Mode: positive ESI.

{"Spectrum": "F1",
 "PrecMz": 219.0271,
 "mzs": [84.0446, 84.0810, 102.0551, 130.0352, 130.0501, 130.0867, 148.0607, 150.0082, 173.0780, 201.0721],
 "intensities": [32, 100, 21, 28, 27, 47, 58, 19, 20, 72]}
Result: Low-mass fragments fit 130.0501 C5H8NO3+, 102.0551 C4H8NO2+, 84.0446 C4H6NO+. Possible markers: 84.0446 (glutamate or glutamine fragment). RT = 63 s

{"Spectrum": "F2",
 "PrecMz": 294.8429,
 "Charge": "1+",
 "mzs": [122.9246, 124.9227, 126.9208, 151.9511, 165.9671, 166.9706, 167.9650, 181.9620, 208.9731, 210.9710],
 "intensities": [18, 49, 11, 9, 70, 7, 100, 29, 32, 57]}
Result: Likely inorganic or metal-containing ion. Confidence 0.80. RT = 63 s

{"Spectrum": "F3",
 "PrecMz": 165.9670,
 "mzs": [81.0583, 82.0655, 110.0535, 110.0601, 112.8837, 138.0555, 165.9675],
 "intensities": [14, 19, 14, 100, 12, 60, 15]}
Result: No annotation. RT = 64 s

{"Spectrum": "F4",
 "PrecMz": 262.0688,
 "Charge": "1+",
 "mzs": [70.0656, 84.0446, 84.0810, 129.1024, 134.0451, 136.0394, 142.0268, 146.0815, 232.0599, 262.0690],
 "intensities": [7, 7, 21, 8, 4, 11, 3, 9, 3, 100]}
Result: Low-mass fragments fit 129.1024 C6H13N2O+, 84.0810 C5H10N+, 84.0446 C4H6NO+, 70.0656 C4H8N+. Possible markers: 84.0810 (lysine or pipecolate immonium), 84.0446 (glutamate or glutamine fragment), 70.0656 (proline immonium). RT = 63 s

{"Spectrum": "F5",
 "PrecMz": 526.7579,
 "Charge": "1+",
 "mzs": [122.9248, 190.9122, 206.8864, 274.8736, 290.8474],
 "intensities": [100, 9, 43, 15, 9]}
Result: Likely inorganic or metal-containing ion. Confidence 0.80. RT = 59 s

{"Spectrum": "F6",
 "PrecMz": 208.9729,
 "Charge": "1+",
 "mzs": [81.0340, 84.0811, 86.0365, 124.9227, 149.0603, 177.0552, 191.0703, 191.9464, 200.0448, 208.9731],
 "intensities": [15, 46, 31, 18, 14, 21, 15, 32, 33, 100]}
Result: Likely inorganic or metal-containing ion. A better scan would help confirm this. Confidence 0.78. RT = 65 s

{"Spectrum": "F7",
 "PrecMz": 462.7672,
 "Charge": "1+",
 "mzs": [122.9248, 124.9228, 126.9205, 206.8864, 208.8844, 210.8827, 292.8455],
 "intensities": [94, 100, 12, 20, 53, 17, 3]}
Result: Likely inorganic or metal-containing ion. Confidence 0.80. RT = 61 s

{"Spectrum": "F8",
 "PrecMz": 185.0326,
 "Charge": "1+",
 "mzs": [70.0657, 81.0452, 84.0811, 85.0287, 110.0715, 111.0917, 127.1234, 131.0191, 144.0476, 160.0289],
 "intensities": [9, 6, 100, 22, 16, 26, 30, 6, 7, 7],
 "ann": ["C4H8N+", "C4H5N2+", "", "C4H5O2+", "", "", "", "", "", ""]}
Result: Likely Glutamine, NC(=O)CCC(N)C(=O)O (C5H10N2O3, [M+K]+). Likely class: Carboxylic acids and derivatives. This ion alone may not settle the call. Confidence 0.84. RT = 65 s

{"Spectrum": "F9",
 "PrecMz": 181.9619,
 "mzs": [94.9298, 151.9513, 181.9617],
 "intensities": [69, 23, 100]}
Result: Likely inorganic or metal-containing ion. A better scan would help confirm this. Confidence 0.78. RT = 64 s

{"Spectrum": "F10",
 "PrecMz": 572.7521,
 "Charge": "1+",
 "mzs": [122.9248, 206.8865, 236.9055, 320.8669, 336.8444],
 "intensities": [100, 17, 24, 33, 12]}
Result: Likely inorganic or metal-containing ion. Confidence 0.80. RT = 58 s

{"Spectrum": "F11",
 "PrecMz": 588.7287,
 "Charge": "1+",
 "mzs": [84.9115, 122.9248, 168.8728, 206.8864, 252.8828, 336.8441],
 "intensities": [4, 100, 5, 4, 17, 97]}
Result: Likely inorganic or metal-containing ion. Confidence 0.80. RT = 57 s

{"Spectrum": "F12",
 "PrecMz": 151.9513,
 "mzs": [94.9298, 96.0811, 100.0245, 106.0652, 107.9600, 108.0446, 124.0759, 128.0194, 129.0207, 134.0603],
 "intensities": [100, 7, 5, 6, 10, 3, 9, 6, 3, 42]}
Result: Unassigned. RT = 64 s

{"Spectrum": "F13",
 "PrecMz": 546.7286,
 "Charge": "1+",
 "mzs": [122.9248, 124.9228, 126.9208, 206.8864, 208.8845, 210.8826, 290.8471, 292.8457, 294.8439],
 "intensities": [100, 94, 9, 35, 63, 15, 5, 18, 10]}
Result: Likely inorganic or metal-containing ion. Confidence 0.80. RT = 59 s

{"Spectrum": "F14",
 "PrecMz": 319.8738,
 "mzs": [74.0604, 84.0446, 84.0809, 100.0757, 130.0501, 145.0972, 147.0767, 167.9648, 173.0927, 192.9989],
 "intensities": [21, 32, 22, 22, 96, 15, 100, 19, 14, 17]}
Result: Low-mass fragments fit 100.0757 C5H10NO+, 84.0809 C5H10N+, 84.0446 C4H6NO+, 74.0604 C3H8NO+. Possible markers: 84.0809 (lysine or pipecolate immonium), 84.0446 (glutamate or glutamine fragment). RT = 64 s

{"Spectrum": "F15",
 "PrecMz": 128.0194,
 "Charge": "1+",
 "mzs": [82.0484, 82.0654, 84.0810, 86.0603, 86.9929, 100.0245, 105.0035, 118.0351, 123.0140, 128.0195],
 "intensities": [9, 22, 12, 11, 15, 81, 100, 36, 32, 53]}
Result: Likely magnesium adduct ion: MgC3H6NO3+. Confidence 0.67. RT = 62 s

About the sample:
Study organism: Solanum lycopersicum
Mass spectrometer: Q Exactive
Method: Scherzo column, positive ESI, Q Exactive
Material: soil
Extract: methanol-water (1:1)
Data set: Tomato Endophyte Positive Mode
Repository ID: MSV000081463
